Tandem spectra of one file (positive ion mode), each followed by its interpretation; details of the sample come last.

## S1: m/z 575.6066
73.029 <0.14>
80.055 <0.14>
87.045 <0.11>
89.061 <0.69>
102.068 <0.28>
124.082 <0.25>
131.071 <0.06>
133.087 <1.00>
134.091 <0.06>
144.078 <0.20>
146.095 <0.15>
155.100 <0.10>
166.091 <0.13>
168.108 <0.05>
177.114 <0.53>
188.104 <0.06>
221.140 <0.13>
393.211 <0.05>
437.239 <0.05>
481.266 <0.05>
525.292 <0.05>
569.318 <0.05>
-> Small ions: 89.061 C4H9O2+, 87.045 C4H7O2+, 73.029 C3H5O2+. Retention 4.7 min.

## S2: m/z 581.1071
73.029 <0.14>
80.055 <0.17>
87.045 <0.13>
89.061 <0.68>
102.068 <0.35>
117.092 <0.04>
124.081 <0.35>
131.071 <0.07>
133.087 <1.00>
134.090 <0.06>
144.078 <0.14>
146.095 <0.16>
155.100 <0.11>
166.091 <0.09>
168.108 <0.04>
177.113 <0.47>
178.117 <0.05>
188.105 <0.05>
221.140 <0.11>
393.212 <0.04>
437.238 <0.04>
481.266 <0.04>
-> Small ions: 89.061 C4H9O2+, 87.045 C4H7O2+, 73.029 C3H5O2+. Retention 4.7 min.

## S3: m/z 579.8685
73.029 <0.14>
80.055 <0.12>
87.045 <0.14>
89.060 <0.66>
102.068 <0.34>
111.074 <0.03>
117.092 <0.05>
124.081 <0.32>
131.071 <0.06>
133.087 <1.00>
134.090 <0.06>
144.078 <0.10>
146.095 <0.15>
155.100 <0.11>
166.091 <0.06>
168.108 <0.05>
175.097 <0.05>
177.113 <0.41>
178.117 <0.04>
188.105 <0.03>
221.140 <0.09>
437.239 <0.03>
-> Small ions: 117.092 C6H13O2+, 89.060 C4H9O2+, 87.045 C4H7O2+, 73.029 C3H5O2+. Retention 4.7 min.

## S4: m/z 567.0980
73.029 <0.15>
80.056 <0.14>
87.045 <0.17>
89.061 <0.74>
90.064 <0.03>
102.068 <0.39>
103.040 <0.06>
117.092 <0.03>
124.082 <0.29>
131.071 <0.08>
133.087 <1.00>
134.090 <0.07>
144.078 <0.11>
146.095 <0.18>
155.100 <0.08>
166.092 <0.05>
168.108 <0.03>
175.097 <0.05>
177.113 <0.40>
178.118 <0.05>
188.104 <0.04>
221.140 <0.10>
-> Small ions: 89.061 C4H9O2+, 87.045 C4H7O2+, 73.029 C3H5O2+. Retention 4.7 min.

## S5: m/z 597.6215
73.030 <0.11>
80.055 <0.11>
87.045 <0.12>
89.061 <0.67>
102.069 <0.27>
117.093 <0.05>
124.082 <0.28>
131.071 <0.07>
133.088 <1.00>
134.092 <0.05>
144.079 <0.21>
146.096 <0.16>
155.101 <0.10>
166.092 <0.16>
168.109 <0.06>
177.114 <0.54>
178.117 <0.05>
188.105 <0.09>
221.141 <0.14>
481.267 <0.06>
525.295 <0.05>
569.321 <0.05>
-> Small ions: 89.061 C4H9O2+, 73.030 C3H5O2+. Retention 4.7 min.

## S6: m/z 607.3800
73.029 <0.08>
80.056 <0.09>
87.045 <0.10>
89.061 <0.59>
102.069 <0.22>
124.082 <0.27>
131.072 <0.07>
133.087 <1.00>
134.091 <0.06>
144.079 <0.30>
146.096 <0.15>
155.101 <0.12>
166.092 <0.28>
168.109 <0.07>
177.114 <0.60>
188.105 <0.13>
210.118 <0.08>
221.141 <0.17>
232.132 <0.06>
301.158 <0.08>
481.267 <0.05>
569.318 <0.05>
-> Small ions: 89.061 C4H9O2+, 87.045 C4H7O2+, 73.029 C3H5O2+. Retention 4.7 min.

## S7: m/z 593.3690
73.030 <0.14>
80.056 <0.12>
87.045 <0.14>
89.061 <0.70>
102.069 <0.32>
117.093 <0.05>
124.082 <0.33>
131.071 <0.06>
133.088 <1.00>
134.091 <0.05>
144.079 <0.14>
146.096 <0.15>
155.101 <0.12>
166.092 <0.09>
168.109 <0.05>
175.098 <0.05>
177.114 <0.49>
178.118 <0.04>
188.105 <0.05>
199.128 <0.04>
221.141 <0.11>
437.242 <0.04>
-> Small ions: 87.045 C4H7O2+, 73.030 C3H5O2+. Retention 4.7 min.

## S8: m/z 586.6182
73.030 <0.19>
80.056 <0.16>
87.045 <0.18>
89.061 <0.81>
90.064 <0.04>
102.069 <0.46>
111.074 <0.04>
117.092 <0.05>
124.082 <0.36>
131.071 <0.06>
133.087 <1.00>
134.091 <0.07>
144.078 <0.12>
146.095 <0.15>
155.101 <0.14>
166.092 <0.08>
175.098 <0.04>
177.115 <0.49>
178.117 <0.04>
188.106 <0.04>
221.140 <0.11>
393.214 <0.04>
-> Small ions: 89.061 C4H9O2+, 87.045 C4H7O2+, 73.030 C3H5O2+. Retention 4.7 min.

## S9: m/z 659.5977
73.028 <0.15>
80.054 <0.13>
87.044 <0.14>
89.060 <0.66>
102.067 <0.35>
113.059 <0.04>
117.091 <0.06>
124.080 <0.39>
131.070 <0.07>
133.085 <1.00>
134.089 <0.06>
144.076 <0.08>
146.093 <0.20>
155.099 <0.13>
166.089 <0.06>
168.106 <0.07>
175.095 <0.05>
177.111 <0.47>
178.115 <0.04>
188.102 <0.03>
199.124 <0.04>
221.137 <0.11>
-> Small ions: 89.060 C4H9O2+, 87.044 C4H7O2+, 73.028 C3H5O2+. Retention 4.9 min.

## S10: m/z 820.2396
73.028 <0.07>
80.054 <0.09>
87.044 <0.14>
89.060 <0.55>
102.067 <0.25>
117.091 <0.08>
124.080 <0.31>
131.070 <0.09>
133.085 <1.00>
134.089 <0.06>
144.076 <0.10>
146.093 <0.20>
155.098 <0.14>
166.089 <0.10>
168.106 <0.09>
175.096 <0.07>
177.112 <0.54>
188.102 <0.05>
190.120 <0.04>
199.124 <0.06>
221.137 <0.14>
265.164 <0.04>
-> Small ions: 89.060 C4H9O2+, 87.044 C4H7O2+, 73.028 C3H5O2+. Retention 5.0 min.

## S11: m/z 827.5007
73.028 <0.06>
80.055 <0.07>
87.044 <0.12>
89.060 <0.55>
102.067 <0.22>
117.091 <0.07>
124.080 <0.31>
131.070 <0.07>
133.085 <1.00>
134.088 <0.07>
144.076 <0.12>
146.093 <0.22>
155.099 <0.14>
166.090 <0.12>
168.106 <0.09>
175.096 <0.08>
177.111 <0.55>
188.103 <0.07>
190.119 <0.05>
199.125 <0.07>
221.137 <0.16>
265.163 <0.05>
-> Small ions: 89.060 C4H9O2+, 87.044 C4H7O2+, 73.028 C3H5O2+. Retention 5.0 min.

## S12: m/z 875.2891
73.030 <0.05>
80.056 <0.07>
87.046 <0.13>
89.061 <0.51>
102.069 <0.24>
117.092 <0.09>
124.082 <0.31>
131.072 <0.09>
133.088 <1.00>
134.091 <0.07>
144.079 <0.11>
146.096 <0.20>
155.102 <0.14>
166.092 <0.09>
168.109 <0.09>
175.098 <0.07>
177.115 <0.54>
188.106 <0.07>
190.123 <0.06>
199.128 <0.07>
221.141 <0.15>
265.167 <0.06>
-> Small ions: 117.092 C6H13O2+, 89.061 C4H9O2+. Retention 5.0 min.

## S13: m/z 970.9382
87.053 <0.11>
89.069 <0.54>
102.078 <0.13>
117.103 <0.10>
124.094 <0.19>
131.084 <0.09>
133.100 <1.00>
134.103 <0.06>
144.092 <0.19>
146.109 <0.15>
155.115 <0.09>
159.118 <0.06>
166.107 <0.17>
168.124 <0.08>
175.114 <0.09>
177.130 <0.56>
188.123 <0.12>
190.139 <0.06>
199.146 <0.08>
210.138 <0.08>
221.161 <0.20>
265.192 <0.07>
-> Small ions: 159.118 C12H15+, 117.103 C5H13N2O+. Retention 5.1 min.

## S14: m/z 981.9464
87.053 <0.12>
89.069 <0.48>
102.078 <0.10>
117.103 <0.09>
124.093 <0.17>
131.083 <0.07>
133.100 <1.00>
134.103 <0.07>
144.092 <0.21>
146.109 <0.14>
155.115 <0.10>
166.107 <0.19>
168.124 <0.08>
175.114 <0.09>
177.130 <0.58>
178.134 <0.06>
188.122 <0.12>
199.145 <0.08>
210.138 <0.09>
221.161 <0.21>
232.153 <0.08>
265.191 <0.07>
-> Small ions: 117.103 C5H13N2O+. Retention 5.1 min.

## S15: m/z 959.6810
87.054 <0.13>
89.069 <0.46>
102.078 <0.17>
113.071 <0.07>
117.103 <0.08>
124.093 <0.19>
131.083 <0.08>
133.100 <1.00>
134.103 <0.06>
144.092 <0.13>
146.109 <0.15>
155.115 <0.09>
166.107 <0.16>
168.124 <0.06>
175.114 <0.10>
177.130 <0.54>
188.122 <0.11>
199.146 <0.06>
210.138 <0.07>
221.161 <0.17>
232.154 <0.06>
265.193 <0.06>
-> Small ions: 117.103 C5H13N2O+, 113.071 C5H9N2O+. Retention 5.1 min.

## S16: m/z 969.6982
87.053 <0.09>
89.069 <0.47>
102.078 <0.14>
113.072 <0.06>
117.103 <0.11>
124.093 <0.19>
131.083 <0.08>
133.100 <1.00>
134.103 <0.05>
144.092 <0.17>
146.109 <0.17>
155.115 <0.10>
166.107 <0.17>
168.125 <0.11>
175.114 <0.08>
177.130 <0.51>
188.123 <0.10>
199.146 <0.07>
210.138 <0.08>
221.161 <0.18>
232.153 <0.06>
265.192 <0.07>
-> Small ions: 117.103 C5H13N2O+, 113.072 C5H9N2O+. Retention 5.1 min.

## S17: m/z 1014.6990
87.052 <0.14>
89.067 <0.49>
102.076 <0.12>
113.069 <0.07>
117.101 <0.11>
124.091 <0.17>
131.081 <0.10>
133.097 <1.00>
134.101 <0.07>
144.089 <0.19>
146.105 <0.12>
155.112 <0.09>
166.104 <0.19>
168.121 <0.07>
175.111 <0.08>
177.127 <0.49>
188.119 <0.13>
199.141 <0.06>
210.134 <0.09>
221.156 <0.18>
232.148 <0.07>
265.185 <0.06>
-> Small ions: 131.081 C5H11N2O2+, 117.101 C5H13N2O+. Retention 5.1 min.

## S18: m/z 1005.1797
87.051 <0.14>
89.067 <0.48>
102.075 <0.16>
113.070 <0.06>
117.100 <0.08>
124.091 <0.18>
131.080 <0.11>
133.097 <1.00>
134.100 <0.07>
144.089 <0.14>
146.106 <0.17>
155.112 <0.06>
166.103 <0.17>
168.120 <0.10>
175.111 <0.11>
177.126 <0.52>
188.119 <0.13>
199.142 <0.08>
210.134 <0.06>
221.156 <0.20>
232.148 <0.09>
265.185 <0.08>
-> Small ions: 131.080 C5H11N2O2+. Retention 5.1 min.

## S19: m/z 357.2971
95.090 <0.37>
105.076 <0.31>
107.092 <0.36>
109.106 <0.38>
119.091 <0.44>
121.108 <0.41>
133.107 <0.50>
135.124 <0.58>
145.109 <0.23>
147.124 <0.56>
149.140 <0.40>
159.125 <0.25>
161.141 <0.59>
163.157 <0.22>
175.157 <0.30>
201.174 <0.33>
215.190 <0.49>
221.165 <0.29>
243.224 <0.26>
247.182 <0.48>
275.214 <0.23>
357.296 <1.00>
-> Small ions: 149.140 C5H17N4O+, 147.124 C5H15N4O+. Retention 5.1 min.

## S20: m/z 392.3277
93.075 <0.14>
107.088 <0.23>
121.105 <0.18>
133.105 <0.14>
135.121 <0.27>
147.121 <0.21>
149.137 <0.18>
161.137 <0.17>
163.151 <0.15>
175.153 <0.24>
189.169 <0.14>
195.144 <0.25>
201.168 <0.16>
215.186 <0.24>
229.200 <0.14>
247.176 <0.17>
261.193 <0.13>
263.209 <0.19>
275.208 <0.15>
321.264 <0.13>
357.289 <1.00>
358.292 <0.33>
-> Ion formula probably C21H43N3NaO2+. Another ion of the same compound would help confirm this. Much of the strong signal is not assigned to this ion. Retention 5.1 min.

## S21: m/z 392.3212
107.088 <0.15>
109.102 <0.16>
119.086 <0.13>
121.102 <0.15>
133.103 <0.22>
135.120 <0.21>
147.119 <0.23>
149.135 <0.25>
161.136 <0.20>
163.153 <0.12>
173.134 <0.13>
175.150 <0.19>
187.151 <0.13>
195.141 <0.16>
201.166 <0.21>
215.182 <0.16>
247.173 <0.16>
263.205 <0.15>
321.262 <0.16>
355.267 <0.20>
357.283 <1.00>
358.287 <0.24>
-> Mass differences fit H2O + NH3 to 357.283. Small ions: 119.086 C9H11+, 109.102 C8H13+. Retention 5.2 min.

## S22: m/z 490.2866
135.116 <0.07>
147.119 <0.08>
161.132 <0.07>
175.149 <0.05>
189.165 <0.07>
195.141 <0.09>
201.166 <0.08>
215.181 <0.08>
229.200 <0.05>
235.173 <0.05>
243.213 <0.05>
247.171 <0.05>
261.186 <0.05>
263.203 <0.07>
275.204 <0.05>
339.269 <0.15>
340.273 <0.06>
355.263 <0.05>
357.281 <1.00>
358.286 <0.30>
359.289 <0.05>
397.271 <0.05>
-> [M+NH4]+ of C24H40O7S; probably CC(CCC(=O)O)C1CCC2C3CCC4CC(OS(=O)(=O)O)CCC4(C)C3CC(O)C12C or a near isomer. Likely class: Steroids and steroid derivatives. Confidence 0.81. Retention 5.2 min.
Ranked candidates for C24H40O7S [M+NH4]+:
- 0.13 CC(CCC(=O)O)C1CCC2C3CCC4CC(OS(=O)(=O)O)CCC4(C)C3CC(O)C12C
- 0.09 Ursodeoxycholic acid 3-sulfate, CC(CCC(=O)O)C1CCC2C3C(O)CC4CC(OS(=O)(=O)O)CCC4(C)C3CCC12C
- 0.07 deoxycholic acid 12-sulfate, CC(CCC(=O)O)C1CCC2C3CCC4CC(O)CCC4(C)C3CC(OS(=O)(=O)O)C12C
- 0.05 Chenodeoxycholic acid sulfate, CC(CCC(=O)O)C1CCC2C3C(OS(=O)(=O)O)CC4CC(O)CCC4(C)C3CCC12C
- 0.66 none of these
Peak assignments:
- 357.281 C21H41O2S+
- 355.263 C21H39O2S+
- 339.269 C21H39OS+
- 275.204 C15H31O2S+
- 263.203 C14H31O2S+
- 243.213 C15H31S+
- 235.173 C12H27O2S+
- 229.200 C14H29S+
- 201.166 C12H25S+
- 189.165 C14H21+
- 175.149 C13H19+
- 161.132 C12H17+
- 147.119 C8H19S+
- 135.116 C10H15+

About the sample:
Species: Homo sapiens
Mass spectrometer: maXis
Preparation in this study: Feces extracted in 50% MeOH with sulfamethazine, diluted 10x, C18 reversed-phase UHPLC on a Bruker maXis Impact QTOF.
Sample: treatment: with buffer; method: C18 RP-UHPLC, Bruker maXis Impact; clinical group: HIV infection with opioid and methamphetamine addiction; material: feces; extract: 50% methanol
Title: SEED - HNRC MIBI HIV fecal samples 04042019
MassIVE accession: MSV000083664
